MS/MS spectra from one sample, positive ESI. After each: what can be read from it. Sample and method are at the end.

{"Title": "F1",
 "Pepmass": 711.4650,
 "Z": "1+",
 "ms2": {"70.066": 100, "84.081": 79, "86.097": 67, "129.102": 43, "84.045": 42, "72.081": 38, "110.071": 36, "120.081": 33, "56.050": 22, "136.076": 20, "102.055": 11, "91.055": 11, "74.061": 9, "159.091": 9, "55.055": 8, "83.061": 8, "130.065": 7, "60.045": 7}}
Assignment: Small ions: 159.091 C10H11N2+, 130.065 C9H8N+, 120.081 C8H10N+, 110.071 C5H8N3+, 102.055 C4H8NO2+, 91.055 C7H7+, 86.097 C5H12N+, 84.081 C5H10N+, 84.045 C4H6NO+, 83.061 C4H7N2+, 74.061 C3H8NO+, 72.081 C4H10N+, 70.066 C4H8N+, 60.045 C2H6NO+, 56.050 C3H6N+, 55.055 C4H7+. Commonly read as 120.081 (phenylalanine immonium), 110.071 (histidine immonium), 84.081 (lysine or pipecolate immonium), though other structures fit. tR 5.9 min.

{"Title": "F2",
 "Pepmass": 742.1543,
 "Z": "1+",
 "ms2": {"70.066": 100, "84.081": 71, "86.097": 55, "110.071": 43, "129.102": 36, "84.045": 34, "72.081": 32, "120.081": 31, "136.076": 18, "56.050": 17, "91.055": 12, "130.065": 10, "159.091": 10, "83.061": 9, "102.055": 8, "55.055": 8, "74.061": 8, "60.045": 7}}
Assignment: Small ions: 130.065 C9H8N+, 120.081 C8H10N+, 110.071 C5H8N3+, 102.055 C4H8NO2+, 91.055 C7H7+, 86.097 C5H12N+, 84.081 C5H10N+, 84.045 C4H6NO+, 83.061 C4H7N2+, 74.061 C3H8NO+, 72.081 C4H10N+, 70.066 C4H8N+, 60.045 C2H6NO+, 56.050 C3H6N+, 55.055 C4H7+. Commonly read as 120.081 (phenylalanine immonium), 110.071 (histidine immonium), 84.081 (lysine or pipecolate immonium), though other structures fit. tR 5.9 min.

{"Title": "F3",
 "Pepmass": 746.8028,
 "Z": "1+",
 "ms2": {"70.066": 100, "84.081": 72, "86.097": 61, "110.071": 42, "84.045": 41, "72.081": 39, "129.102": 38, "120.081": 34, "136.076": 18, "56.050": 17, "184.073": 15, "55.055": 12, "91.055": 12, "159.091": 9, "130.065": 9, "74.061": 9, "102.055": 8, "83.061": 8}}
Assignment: Small ions: 130.065 C9H8N+, 120.081 C8H10N+, 110.071 C5H8N3+, 102.055 C4H8NO2+, 91.055 C7H7+, 86.097 C5H12N+, 84.081 C5H10N+, 84.045 C4H6NO+, 83.061 C4H7N2+, 74.061 C3H8NO+, 72.081 C4H10N+, 70.066 C4H8N+, 56.050 C3H6N+, 55.055 C4H7+. Commonly read as 120.081 (phenylalanine immonium), 110.071 (histidine immonium), 84.081 (lysine or pipecolate immonium), though other structures fit. tR 5.9 min.

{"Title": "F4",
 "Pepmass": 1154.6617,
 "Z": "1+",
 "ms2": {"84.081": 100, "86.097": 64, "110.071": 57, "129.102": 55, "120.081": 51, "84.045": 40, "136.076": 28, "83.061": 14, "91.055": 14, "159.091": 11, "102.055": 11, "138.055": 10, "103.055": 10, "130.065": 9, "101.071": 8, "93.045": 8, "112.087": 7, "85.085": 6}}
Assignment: Small ions: 159.091 C10H11N2+, 138.055 C7H8NO2+, 130.065 C9H8N+, 120.081 C8H10N+, 112.087 C5H10N3+, 110.071 C5H8N3+, 103.055 C8H7+, 102.055 C4H8NO2+, 101.071 C4H9N2O+, 93.045 C5H5N2+, 91.055 C7H7+, 86.097 C5H12N+, 84.081 C5H10N+, 84.045 C4H6NO+, 83.061 C4H7N2+. Commonly read as 120.081 (phenylalanine immonium), 110.071 (histidine immonium), 86.097 (leucine or isoleucine immonium), though other structures fit. tR 6.0 min.

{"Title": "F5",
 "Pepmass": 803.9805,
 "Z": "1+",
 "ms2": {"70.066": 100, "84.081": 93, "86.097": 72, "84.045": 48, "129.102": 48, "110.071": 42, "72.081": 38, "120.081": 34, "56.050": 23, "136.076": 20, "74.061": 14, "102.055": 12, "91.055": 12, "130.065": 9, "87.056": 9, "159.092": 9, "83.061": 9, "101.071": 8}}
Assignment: Small ions: 159.092 C10H11N2+, 130.065 C9H8N+, 120.081 C8H10N+, 110.071 C5H8N3+, 102.055 C4H8NO2+, 101.071 C4H9N2O+, 91.055 C7H7+, 87.056 C3H7N2O+, 86.097 C5H12N+, 84.081 C5H10N+, 84.045 C4H6NO+, 83.061 C4H7N2+, 74.061 C3H8NO+, 72.081 C4H10N+, 70.066 C4H8N+, 56.050 C3H6N+. Commonly read as 120.081 (phenylalanine immonium), 110.071 (histidine immonium), 84.081 (lysine or pipecolate immonium), though other structures fit. tR 6.0 min.

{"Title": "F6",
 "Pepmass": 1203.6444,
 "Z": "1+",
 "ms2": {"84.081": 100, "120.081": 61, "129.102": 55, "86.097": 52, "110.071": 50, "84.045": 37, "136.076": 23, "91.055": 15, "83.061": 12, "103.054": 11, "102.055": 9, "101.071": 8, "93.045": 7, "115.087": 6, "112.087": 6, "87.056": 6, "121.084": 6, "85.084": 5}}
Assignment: Small ions: 120.081 C8H10N+, 115.087 C5H11N2O+, 112.087 C5H10N3+, 110.071 C5H8N3+, 103.054 C8H7+, 102.055 C4H8NO2+, 101.071 C4H9N2O+, 93.045 C5H5N2+, 91.055 C7H7+, 87.056 C3H7N2O+, 86.097 C5H12N+, 84.081 C5H10N+, 84.045 C4H6NO+, 83.061 C4H7N2+. Commonly read as 120.081 (phenylalanine immonium), 110.071 (histidine immonium), 86.097 (leucine or isoleucine immonium), though other structures fit. tR 6.0 min.

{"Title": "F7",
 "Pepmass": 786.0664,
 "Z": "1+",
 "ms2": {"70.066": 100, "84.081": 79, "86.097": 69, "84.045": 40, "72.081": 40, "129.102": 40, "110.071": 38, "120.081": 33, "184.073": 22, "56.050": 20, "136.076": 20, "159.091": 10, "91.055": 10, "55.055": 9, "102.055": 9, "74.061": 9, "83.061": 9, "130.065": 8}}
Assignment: Small ions: 130.065 C9H8N+, 120.081 C8H10N+, 110.071 C5H8N3+, 102.055 C4H8NO2+, 91.055 C7H7+, 86.097 C5H12N+, 84.081 C5H10N+, 84.045 C4H6NO+, 83.061 C4H7N2+, 74.061 C3H8NO+, 72.081 C4H10N+, 70.066 C4H8N+, 56.050 C3H6N+, 55.055 C4H7+. Commonly read as 120.081 (phenylalanine immonium), 110.071 (histidine immonium), 84.081 (lysine or pipecolate immonium), though other structures fit. tR 6.0 min.

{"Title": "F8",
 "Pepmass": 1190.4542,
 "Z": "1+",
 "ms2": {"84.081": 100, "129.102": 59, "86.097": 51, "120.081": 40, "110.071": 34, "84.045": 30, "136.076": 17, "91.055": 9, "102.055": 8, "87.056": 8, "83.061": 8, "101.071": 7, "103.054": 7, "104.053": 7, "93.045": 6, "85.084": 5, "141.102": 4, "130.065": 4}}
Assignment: Small ions: 120.081 C8H10N+, 110.071 C5H8N3+, 103.054 C8H7+, 102.055 C4H8NO2+, 101.071 C4H9N2O+, 93.045 C5H5N2+, 91.055 C7H7+, 87.056 C3H7N2O+, 86.097 C5H12N+, 84.081 C5H10N+, 84.045 C4H6NO+, 83.061 C4H7N2+. Commonly read as 120.081 (phenylalanine immonium), 110.071 (histidine immonium), 86.097 (leucine or isoleucine immonium), though other structures fit. tR 6.0 min.

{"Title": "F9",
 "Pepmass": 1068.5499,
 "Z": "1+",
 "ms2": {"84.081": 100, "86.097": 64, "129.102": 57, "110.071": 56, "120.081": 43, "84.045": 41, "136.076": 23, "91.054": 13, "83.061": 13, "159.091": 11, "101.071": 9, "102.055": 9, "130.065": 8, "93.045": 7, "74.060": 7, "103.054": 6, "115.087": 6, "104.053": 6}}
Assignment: Best ion formula, uncertain: C54H74N11O12+. (p = 0.53). tR 6.0 min.
Peaks: 159.091 C10H11N2+ | 136.076 C8H10NO+ | 130.065 C9H8N+ | 129.102 C6H13N2O+ | 120.081 C8H10N+ | 115.087 C5H11N2O+ | 110.071 C5H8N3+ | 103.054 C8H7+ | 102.055 C4H8NO2+ | 101.071 C4H9N2O+ | 93.045 C5H5N2+ | 91.054 C7H7+ | 86.097 C5H12N+ | 84.081 C5H10N+ | 84.045 C4H6NO+ | 83.061 C4H7N2+ | 74.060 C3H8NO+

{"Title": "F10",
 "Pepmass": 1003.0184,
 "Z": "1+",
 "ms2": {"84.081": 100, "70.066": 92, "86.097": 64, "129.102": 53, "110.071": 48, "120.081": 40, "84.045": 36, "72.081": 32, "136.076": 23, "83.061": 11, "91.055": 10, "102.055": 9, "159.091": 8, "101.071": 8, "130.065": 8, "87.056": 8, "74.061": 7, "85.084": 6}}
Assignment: Small ions: 130.065 C9H8N+, 120.081 C8H10N+, 110.071 C5H8N3+, 102.055 C4H8NO2+, 101.071 C4H9N2O+, 91.055 C7H7+, 87.056 C3H7N2O+, 86.097 C5H12N+, 84.081 C5H10N+, 84.045 C4H6NO+, 83.061 C4H7N2+, 74.061 C3H8NO+, 72.081 C4H10N+, 70.066 C4H8N+. Commonly read as 120.081 (phenylalanine immonium), 110.071 (histidine immonium), 86.097 (leucine or isoleucine immonium), though other structures fit. tR 6.0 min.

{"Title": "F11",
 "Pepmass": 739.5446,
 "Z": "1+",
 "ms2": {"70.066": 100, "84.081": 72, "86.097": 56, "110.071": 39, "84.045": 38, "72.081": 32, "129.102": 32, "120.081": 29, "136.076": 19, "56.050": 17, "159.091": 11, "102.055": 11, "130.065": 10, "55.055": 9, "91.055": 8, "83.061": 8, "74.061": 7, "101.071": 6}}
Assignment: Small ions: 159.091 C10H11N2+, 130.065 C9H8N+, 120.081 C8H10N+, 110.071 C5H8N3+, 102.055 C4H8NO2+, 101.071 C4H9N2O+, 91.055 C7H7+, 86.097 C5H12N+, 84.081 C5H10N+, 84.045 C4H6NO+, 83.061 C4H7N2+, 74.061 C3H8NO+, 72.081 C4H10N+, 70.066 C4H8N+, 56.050 C3H6N+, 55.055 C4H7+. Commonly read as 120.081 (phenylalanine immonium), 110.071 (histidine immonium), 86.097 (leucine or isoleucine immonium), though other structures fit. tR 6.0 min.

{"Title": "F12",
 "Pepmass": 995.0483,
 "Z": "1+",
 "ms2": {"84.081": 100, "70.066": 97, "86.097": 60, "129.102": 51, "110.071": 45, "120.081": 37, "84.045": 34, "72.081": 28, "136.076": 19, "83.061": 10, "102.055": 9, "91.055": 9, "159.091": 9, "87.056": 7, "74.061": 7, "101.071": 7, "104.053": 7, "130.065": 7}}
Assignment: Small ions: 159.091 C10H11N2+, 130.065 C9H8N+, 120.081 C8H10N+, 110.071 C5H8N3+, 102.055 C4H8NO2+, 101.071 C4H9N2O+, 91.055 C7H7+, 87.056 C3H7N2O+, 86.097 C5H12N+, 84.081 C5H10N+, 84.045 C4H6NO+, 83.061 C4H7N2+, 74.061 C3H8NO+, 72.081 C4H10N+, 70.066 C4H8N+. Commonly read as 120.081 (phenylalanine immonium), 110.071 (histidine immonium), 86.097 (leucine or isoleucine immonium), though other structures fit. tR 6.0 min.

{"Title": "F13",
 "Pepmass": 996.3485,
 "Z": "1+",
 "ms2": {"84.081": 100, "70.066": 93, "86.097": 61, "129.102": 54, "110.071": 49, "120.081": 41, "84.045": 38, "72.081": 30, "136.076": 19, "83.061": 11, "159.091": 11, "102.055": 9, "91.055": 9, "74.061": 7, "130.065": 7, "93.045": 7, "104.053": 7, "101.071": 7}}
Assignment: Small ions: 159.091 C10H11N2+, 130.065 C9H8N+, 120.081 C8H10N+, 110.071 C5H8N3+, 102.055 C4H8NO2+, 101.071 C4H9N2O+, 93.045 C5H5N2+, 91.055 C7H7+, 86.097 C5H12N+, 84.081 C5H10N+, 84.045 C4H6NO+, 83.061 C4H7N2+, 74.061 C3H8NO+, 72.081 C4H10N+, 70.066 C4H8N+. Commonly read as 120.081 (phenylalanine immonium), 110.071 (histidine immonium), 86.097 (leucine or isoleucine immonium), though other structures fit. tR 6.0 min.

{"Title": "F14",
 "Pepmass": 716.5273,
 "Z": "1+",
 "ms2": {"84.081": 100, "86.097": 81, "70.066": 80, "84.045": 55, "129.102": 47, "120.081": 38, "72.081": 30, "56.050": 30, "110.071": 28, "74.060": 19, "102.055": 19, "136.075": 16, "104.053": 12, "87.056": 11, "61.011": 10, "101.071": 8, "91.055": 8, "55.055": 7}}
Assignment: Small ions: 120.081 C8H10N+, 110.071 C5H8N3+, 102.055 C4H8NO2+, 101.071 C4H9N2O+, 91.055 C7H7+, 87.056 C3H7N2O+, 86.097 C5H12N+, 84.081 C5H10N+, 84.045 C4H6NO+, 74.060 C3H8NO+, 72.081 C4H10N+, 70.066 C4H8N+, 56.050 C3H6N+, 55.055 C4H7+. Commonly read as 120.081 (phenylalanine immonium), 110.071 (histidine immonium), 86.097 (leucine or isoleucine immonium), though other structures fit. tR 6.1 min.

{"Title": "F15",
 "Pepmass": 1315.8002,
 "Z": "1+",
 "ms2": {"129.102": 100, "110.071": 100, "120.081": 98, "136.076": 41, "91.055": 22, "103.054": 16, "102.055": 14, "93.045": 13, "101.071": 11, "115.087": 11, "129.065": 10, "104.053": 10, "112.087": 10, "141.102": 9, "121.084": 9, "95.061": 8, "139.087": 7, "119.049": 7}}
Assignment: Small ions: 129.065 C5H9N2O2+, 120.081 C8H10N+, 115.087 C5H11N2O+, 112.087 C5H10N3+, 110.071 C5H8N3+, 103.054 C8H7+, 102.055 C4H8NO2+, 101.071 C4H9N2O+, 95.061 C5H7N2+, 93.045 C5H5N2+, 91.055 C7H7+. Commonly read as 120.081 (phenylalanine immonium), 110.071 (histidine immonium), 91.055 (benzyl or tropylium), though other structures fit. tR 6.1 min.

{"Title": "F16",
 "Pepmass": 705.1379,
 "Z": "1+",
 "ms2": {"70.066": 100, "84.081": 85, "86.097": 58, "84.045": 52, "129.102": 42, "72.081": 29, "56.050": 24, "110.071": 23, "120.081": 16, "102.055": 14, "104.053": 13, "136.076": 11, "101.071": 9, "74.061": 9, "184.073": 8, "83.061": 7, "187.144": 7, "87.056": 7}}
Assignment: Small ions: 136.076 C8H10NO+, 120.081 C8H10N+, 110.071 C5H8N3+, 102.055 C4H8NO2+, 101.071 C4H9N2O+, 87.056 C3H7N2O+, 86.097 C5H12N+, 84.081 C5H10N+, 84.045 C4H6NO+, 83.061 C4H7N2+, 74.061 C3H8NO+, 72.081 C4H10N+, 70.066 C4H8N+, 56.050 C3H6N+. Commonly read as 120.081 (phenylalanine immonium), 110.071 (histidine immonium), 84.081 (lysine or pipecolate immonium), though other structures fit. tR 6.1 min.

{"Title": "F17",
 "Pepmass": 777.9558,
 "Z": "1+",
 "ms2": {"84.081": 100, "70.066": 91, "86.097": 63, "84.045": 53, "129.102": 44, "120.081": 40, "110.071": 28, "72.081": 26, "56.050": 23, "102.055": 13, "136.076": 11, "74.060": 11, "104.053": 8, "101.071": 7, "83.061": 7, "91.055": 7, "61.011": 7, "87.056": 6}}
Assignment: Small ions: 120.081 C8H10N+, 110.071 C5H8N3+, 102.055 C4H8NO2+, 101.071 C4H9N2O+, 91.055 C7H7+, 87.056 C3H7N2O+, 86.097 C5H12N+, 84.081 C5H10N+, 84.045 C4H6NO+, 83.061 C4H7N2+, 74.060 C3H8NO+, 72.081 C4H10N+, 70.066 C4H8N+, 56.050 C3H6N+. Commonly read as 120.081 (phenylalanine immonium), 110.071 (histidine immonium), 86.097 (leucine or isoleucine immonium), though other structures fit. tR 6.1 min.

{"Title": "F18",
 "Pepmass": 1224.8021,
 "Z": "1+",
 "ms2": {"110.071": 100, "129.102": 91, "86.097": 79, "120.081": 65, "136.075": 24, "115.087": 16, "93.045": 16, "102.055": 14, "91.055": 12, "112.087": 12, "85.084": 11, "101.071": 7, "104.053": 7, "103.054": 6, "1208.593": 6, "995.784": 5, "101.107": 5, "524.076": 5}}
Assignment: Small ions: 120.081 C8H10N+, 115.087 C5H11N2O+, 112.087 C5H10N3+, 110.071 C5H8N3+, 103.054 C8H7+, 102.055 C4H8NO2+, 101.071 C4H9N2O+, 93.045 C5H5N2+, 91.055 C7H7+, 86.097 C5H12N+. Commonly read as 120.081 (phenylalanine immonium), 110.071 (histidine immonium), 86.097 (leucine or isoleucine immonium), though other structures fit. tR 6.1 min.

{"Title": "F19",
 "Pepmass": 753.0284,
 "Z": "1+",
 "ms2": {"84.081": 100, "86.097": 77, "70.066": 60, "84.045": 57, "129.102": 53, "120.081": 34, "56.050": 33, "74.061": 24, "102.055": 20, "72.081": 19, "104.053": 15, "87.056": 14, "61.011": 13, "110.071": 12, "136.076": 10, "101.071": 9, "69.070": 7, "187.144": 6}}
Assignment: Small ions: 120.081 C8H10N+, 110.071 C5H8N3+, 102.055 C4H8NO2+, 101.071 C4H9N2O+, 87.056 C3H7N2O+, 86.097 C5H12N+, 84.081 C5H10N+, 84.045 C4H6NO+, 74.061 C3H8NO+, 72.081 C4H10N+, 70.066 C4H8N+, 69.070 C5H9+, 56.050 C3H6N+. Commonly read as 120.081 (phenylalanine immonium), 86.097 (leucine or isoleucine immonium), 84.081 (lysine or pipecolate immonium), though other structures fit. tR 6.1 min.

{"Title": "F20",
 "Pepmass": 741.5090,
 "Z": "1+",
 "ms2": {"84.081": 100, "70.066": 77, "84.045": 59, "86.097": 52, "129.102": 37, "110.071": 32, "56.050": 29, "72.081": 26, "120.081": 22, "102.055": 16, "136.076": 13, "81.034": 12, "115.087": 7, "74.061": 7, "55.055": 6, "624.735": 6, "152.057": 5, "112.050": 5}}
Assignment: Small ions: 120.081 C8H10N+, 115.087 C5H11N2O+, 112.050 C4H6N3O+, 110.071 C5H8N3+, 102.055 C4H8NO2+, 86.097 C5H12N+, 84.081 C5H10N+, 84.045 C4H6NO+, 81.034 C5H5O+, 74.061 C3H8NO+, 72.081 C4H10N+, 70.066 C4H8N+, 56.050 C3H6N+, 55.055 C4H7+. Commonly read as 120.081 (phenylalanine immonium), 110.071 (histidine immonium), 86.097 (leucine or isoleucine immonium), though other structures fit. tR 6.1 min.

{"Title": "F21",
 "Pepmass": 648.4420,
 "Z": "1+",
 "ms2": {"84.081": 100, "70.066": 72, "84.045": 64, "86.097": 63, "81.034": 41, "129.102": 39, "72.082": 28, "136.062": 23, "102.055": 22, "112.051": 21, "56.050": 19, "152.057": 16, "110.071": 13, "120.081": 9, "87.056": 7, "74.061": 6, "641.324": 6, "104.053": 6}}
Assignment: Small ions: 120.081 C8H10N+, 110.071 C5H8N3+, 102.055 C4H8NO2+, 87.056 C3H7N2O+, 86.097 C5H12N+, 84.081 C5H10N+, 84.045 C4H6NO+, 81.034 C5H5O+, 74.061 C3H8NO+, 72.082 C4H10N+, 70.066 C4H8N+. Commonly read as 86.097 (leucine or isoleucine immonium), 84.081 (lysine or pipecolate immonium), 84.045 (glutamate or glutamine fragment), though other structures fit. tR 6.2 min.

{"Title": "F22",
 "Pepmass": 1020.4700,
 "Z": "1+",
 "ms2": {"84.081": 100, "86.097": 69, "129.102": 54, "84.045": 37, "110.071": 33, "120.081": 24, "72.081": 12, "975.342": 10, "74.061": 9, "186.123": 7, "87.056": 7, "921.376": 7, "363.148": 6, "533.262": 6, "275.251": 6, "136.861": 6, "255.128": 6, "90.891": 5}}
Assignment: Small ions: 120.081 C8H10N+, 110.071 C5H8N3+, 87.056 C3H7N2O+, 86.097 C5H12N+, 84.081 C5H10N+, 84.045 C4H6NO+, 74.061 C3H8NO+, 72.081 C4H10N+. Commonly read as 120.081 (phenylalanine immonium), 110.071 (histidine immonium), 86.097 (leucine or isoleucine immonium), though other structures fit. tR 6.2 min.

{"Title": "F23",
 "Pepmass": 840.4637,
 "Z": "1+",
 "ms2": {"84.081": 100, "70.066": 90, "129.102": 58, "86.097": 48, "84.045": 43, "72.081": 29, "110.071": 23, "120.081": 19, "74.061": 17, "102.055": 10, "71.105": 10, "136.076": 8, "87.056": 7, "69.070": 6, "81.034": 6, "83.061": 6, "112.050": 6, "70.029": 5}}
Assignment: Small ions: 120.081 C8H10N+, 112.050 C4H6N3O+, 110.071 C5H8N3+, 102.055 C4H8NO2+, 87.056 C3H7N2O+, 86.097 C5H12N+, 84.081 C5H10N+, 84.045 C4H6NO+, 83.061 C4H7N2+, 81.034 C5H5O+, 74.061 C3H8NO+, 72.081 C4H10N+, 70.066 C4H8N+, 70.029 C3H4NO+, 69.070 C5H9+. Commonly read as 120.081 (phenylalanine immonium), 110.071 (histidine immonium), 86.097 (leucine or isoleucine immonium), though other structures fit. tR 6.2 min.

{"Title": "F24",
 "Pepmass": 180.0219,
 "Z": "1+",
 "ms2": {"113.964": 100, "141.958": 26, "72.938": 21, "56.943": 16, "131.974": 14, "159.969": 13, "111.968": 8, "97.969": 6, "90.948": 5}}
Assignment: Likely inorganic or metal-containing ion. (p = 0.80). tR 6.3 min.

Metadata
Organism: Mus musculus
Mass spectrometer: Q Exactive Plus
Material: oesophagus
Health: acute Chagas disease
Method: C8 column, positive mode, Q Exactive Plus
Treatment: infected, benznidazole
Time: 17 days after infection
Strain: C3H/HeJ
Data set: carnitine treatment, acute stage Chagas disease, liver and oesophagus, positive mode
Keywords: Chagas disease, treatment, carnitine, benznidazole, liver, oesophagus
